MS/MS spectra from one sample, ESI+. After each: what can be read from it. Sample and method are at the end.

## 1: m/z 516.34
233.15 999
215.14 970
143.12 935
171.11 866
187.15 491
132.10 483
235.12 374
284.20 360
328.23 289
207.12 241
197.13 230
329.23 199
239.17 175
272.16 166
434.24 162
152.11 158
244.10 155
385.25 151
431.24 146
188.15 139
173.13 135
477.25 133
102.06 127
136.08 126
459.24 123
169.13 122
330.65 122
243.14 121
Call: Likely formula C24H45N5O7 ([M+H]+, ion C24H46N5O7+). A better scan would help confirm this. Elutes at 227 s.

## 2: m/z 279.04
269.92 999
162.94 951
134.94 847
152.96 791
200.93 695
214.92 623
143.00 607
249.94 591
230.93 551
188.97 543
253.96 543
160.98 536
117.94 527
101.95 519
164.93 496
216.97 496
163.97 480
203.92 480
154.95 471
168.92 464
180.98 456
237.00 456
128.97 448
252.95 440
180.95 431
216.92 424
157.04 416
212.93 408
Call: Reads as inorganic or metal-containing ion. Elutes at 261 s.

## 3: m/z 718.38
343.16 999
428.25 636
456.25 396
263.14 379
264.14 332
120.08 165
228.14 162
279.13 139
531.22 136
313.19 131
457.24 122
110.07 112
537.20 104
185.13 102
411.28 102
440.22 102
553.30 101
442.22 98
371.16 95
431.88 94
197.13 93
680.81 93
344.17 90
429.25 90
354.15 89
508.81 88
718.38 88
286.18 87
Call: Likely formula C34H51N7O10 ([M+H]+, ion C34H52N7O10+). A better scan would help confirm this. Elutes at 224 s.

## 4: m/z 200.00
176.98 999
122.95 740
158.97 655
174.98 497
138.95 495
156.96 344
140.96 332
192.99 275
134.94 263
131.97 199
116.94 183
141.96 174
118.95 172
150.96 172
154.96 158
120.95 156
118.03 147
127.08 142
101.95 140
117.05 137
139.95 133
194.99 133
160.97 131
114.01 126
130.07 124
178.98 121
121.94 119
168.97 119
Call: Reads as inorganic or metal-containing ion. Elutes at 155 s.

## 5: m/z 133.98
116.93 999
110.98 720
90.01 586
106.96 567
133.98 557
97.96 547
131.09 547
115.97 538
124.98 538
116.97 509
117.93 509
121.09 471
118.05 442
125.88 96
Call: Reads as inorganic or metal-containing ion. Elutes at 270 s.

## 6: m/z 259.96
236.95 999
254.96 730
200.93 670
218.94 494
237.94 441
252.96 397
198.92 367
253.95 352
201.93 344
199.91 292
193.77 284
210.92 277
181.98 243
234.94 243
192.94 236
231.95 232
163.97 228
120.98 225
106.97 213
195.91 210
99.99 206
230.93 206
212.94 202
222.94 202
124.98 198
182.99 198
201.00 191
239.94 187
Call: Reads as inorganic or metal-containing ion. Elutes at 274 s.

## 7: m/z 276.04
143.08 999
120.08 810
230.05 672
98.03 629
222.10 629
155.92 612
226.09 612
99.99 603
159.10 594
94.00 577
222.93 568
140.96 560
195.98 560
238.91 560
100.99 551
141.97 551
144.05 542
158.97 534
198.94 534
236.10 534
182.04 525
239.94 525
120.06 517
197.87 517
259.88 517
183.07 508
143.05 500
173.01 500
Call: Ion formula C10H11N3NaO3S+; adduct and structure open. This ion alone may not settle the call. Elutes at 206 s.

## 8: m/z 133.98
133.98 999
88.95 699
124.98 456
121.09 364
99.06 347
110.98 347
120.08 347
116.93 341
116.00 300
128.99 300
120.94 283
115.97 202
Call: Reads as inorganic or metal-containing ion. A better scan would help confirm this. Elutes at 232 s.

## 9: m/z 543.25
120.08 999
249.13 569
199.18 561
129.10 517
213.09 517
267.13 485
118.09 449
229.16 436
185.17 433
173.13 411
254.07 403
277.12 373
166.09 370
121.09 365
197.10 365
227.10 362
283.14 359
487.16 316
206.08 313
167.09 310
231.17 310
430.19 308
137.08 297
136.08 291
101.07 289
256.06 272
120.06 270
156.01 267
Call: Best ion formula, uncertain: C27H35N4O8+. This spectrum alone may not be enough to confirm it. Elutes at 203 s.

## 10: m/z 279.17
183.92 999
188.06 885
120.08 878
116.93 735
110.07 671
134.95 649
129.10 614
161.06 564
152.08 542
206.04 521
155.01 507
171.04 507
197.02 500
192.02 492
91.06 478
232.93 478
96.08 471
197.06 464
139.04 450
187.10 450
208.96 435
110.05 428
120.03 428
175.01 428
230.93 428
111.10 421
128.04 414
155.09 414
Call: Best ion formula, uncertain: C15H23N2O3+. A better scan would help confirm this. Elutes at 186 s.

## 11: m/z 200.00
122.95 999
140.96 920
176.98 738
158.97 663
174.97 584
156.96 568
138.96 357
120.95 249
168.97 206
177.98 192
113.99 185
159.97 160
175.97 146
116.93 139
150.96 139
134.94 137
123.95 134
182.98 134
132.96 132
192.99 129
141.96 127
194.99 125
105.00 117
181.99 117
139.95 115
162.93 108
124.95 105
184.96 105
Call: Reads as inorganic or metal-containing ion. Elutes at 271 s.

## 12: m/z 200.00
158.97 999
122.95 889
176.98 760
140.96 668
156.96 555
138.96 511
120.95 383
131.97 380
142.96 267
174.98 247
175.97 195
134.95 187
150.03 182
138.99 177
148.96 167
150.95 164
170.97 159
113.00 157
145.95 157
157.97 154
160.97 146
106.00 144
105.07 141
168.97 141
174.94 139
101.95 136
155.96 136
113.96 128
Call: Reads as inorganic or metal-containing ion. Elutes at 239 s.

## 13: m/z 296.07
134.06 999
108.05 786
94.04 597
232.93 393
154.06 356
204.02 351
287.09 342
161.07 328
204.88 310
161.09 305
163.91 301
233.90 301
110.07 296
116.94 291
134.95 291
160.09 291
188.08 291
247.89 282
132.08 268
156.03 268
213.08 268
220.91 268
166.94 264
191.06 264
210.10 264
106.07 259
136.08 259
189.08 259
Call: Tentatively Acetyl-sulfamethoxazole, CC(=O)Nc1ccc(S(=O)(=O)Nc2cc(C)on2)cc1 (C12H13N3O4S, [M+H]+). Elutes at 223 s.

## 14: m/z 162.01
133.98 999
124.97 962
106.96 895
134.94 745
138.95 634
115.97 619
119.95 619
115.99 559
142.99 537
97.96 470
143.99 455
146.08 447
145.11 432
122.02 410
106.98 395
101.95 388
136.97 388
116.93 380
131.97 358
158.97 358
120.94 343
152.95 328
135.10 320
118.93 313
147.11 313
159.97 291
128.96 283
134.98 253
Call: Reads as inorganic or metal-containing ion. Elutes at 239 s.

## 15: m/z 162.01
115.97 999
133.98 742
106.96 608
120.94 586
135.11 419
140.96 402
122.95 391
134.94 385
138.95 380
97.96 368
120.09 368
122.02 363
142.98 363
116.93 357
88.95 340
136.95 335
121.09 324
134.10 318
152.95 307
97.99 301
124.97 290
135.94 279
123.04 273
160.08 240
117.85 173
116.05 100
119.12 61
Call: Reads as inorganic or metal-containing ion. Elutes at 277 s.

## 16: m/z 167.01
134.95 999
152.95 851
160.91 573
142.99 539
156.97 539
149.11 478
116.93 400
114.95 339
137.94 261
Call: Reads as inorganic or metal-containing ion. Elutes at 268 s.

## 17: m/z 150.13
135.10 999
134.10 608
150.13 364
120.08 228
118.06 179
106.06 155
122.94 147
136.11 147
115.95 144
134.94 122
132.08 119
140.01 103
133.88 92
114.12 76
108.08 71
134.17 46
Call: Ion formula C10H16N+; adduct and structure open. A better scan would help confirm this. Elutes at 201 s.

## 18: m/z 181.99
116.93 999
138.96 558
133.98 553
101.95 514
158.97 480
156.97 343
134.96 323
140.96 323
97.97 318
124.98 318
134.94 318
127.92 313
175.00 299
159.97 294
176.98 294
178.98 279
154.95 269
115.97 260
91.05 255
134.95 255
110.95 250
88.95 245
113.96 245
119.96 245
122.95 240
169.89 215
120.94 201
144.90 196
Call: Reads as inorganic or metal-containing ion. Elutes at 275 s.

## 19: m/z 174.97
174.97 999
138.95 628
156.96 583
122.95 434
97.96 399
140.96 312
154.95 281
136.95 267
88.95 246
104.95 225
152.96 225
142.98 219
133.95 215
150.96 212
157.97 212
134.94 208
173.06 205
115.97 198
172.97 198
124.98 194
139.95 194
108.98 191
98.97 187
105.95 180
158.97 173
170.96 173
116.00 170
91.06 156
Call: Reads as inorganic or metal-containing ion. Elutes at 258 s.

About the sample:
Organism: Homo sapiens
Acquired on: maXis
Material: sputum
Extract: ethyl acetate then methanol
Clinical group: cystic fibrosis
Method: maXis qTOF, positive mode
Data set: 4y longitudinal
